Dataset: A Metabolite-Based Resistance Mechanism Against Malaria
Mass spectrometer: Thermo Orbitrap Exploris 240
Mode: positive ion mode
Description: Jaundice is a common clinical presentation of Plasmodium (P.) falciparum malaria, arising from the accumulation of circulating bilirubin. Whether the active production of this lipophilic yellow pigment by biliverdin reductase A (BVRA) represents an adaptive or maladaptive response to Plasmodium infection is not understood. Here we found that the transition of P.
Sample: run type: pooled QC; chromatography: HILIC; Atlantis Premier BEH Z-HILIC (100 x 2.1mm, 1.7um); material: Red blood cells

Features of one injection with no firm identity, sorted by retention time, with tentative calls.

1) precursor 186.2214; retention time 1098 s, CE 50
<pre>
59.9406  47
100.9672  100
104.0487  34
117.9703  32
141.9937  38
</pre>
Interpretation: Best ion formula, uncertain: C12H28N+. Much of the strong signal is not assigned to this ion. The spectrum may be mixed.

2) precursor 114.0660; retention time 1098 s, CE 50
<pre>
44.0494  100 C2H6N+ loss of C2H2N2O
58.0652  9 C3H8N+ loss of CN2O
62.0246  8
67.0281  8 C3H3N2+ loss of CH5NO
72.0809  29
76.0790  9
114.0664  92 precursor
</pre>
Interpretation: Ion C4H8N3O+, likely [M+H]+ of C4H7N3O; structure open. A better scan would help confirm this. (p = 0.78) The spectrum may be mixed.
Structure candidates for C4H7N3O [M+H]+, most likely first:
- Creatinine, CN1CC(=O)NC1=N: 0.26
- none of these: 0.74

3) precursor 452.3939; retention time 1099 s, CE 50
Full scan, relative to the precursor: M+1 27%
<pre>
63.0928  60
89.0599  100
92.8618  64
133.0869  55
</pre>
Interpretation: Best ion formula, uncertain: C24H54NO6+.
